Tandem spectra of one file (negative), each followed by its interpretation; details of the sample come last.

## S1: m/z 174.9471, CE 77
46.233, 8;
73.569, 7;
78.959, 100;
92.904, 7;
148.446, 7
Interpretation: Best ion formula, uncertain: CH4O6PS-. A better scan would help confirm this. It comes off at 764 s.
Peak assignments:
- m/z 78.959 O3P- (loss of CH4O3S)

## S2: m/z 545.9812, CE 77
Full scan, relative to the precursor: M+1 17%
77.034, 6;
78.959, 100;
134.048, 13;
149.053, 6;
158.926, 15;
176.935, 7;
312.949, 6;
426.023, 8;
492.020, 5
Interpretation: Reads as inorganic or metal-containing ion. It comes off at 762 s.

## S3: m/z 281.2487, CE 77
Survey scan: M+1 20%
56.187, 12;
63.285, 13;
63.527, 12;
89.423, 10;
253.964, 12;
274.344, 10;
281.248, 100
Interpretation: The ion is C18H33O2-. A better scan would help confirm this. It comes off at 761 s.

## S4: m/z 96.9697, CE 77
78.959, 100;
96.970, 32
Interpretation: The ion is CH2ClO3-. A better scan would help confirm this. It comes off at 763 s.
Peak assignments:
- m/z 78.959 CClO2- (loss of H2O)
- m/z 96.970 CH2ClO3- precursor
Candidates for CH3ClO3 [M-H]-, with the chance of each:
- chloromethanetriol, OC(O)(O)Cl: 0.30
- something else: 0.70

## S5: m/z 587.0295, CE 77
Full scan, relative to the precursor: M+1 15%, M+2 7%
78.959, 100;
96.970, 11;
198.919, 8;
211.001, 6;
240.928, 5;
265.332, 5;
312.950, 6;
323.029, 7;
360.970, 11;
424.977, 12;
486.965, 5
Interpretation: [M+Na-2H]- of C15H24N2O17P2; probably Uridine diphosphate glucose, O=c1nc(O)ccn1C1OC(COP(=O)(O)OP(=O)(O)OC2OC(CO)C(O)C(O)C2O)C(O)C1O or a near isomer. Class: Pyrimidine nucleotides. Another ion of the same compound would help confirm this. It comes off at 764 s.
Peak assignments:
- m/z 78.959 O3P-
- m/z 96.970 H2O4P-

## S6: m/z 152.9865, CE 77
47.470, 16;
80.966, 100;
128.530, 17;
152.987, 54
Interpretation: Ion C3H5O5S-, likely [M-H]- of C3H6O5S; structure open. A better scan would help confirm this. It comes off at 762 s.
Peak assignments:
- m/z 80.966 HO3S- (loss of C3H4O2)
- m/z 152.987 C3H5O5S- precursor
Candidates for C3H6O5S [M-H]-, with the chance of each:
- 3-Sulfopropanoic acid, O=C(O)CCS(=O)(=O)O: 0.24
- 1,1-dihydroxyprop-2-ene-1-sulfonic acid, C=CC(O)(O)S(=O)(=O)O: 0.07
- 3-hydroxy-2-oxopropane-1-sulfonic acid, O=C(CO)CS(=O)(=O)O: 0.04
- 3-sulfolactaldehyde, O=CC(O)CS(=O)(=O)O: 0.04
- something else: 0.61

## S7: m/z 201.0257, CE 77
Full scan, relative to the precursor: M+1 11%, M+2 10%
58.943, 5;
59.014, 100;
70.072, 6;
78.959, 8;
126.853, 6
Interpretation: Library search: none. Tentative formulas, best first: C5H13O4S2- 0.08. It comes off at 760 s.

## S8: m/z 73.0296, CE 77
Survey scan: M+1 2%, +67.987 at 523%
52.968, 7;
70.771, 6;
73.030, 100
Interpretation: Best ion formula, uncertain: C3H5O2-. A better scan would help confirm this. It comes off at 763 s.

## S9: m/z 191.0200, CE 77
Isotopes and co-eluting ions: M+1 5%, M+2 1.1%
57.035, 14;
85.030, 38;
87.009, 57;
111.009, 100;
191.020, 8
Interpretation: [M-H]- of C6H8O7; best candidate, uncertain: Citric acid, O=C(O)CC(O)(CC(=O)O)C(=O)O. Class: Carboxylic acids and derivatives. It comes off at 762 s.
Peak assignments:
- m/z 57.035 C3H5O-
- m/z 85.030 C4H5O2-
- m/z 87.009 C3H3O3-
- m/z 111.009 C5H3O3- (loss of CH4O4)
- m/z 191.020 C6H7O7- precursor
Candidates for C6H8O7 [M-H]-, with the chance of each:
- Citric acid, O=C(O)CC(O)(CC(=O)O)C(=O)O: 0.51
- something else: 0.49

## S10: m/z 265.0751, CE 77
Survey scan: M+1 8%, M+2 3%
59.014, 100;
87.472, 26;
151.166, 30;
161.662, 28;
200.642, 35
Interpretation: The ion is C10H17O6S-. A better scan would help confirm this. Some main peaks are unassigned, so the spectrum may be mixed. It comes off at 760 s.

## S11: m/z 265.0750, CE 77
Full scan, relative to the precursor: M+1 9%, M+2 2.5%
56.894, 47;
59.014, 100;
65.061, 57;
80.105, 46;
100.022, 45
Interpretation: The ion is C10H17O6S-. A better scan would help confirm this. It comes off at 764 s.

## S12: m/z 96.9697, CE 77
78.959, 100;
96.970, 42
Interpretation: The ion is CH2ClO3-. A better scan would help confirm this. It comes off at 760 s.
Peak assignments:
- m/z 78.959 CClO2- (loss of H2O)
- m/z 96.970 CH2ClO3- precursor
Candidates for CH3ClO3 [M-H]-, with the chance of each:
- chloromethanetriol, OC(O)(O)Cl: 0.30
- something else: 0.70

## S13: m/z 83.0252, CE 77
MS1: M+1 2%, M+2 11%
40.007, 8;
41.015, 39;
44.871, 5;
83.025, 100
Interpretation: Ion C3H3N2O-, likely [M-H]- of C3H4N2O; structure open. It comes off at 760 s.
Candidates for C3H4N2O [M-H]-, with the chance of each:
- N-cyanoacetamide, CC(=O)NC#N: 0.45
- something else: 0.55

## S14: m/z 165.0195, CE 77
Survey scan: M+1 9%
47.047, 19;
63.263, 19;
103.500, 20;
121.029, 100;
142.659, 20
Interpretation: Ion C8H5O4-, likely [M-H]- of C8H6O4; structure open. A better scan would help confirm this. It comes off at 762 s.
Peak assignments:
- m/z 121.029 C7H5O2- (loss of CO2)

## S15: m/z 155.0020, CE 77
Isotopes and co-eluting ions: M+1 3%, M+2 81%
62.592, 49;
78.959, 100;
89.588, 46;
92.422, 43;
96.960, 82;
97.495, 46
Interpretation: The ion is C3H7O5S-. A better scan would help confirm this. Some main peaks are unassigned, so the spectrum may be mixed. It comes off at 763 s.

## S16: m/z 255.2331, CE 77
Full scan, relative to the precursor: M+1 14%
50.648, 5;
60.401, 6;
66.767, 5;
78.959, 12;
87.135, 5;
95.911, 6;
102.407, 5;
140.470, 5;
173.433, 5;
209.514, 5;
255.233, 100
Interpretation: The ion is C16H31O2-. A better scan would help confirm this. It comes off at 763 s.

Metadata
Source: Escherichia coli
Instrument: Thermo Orbitrap Exploris 240
Preparation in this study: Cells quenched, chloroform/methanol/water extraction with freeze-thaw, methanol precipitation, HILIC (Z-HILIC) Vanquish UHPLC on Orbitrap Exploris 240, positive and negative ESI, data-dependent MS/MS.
This injection: time: 0 h; material: bacterial cell pellet; strain: clinical isolate; dose: 4x MIC
Data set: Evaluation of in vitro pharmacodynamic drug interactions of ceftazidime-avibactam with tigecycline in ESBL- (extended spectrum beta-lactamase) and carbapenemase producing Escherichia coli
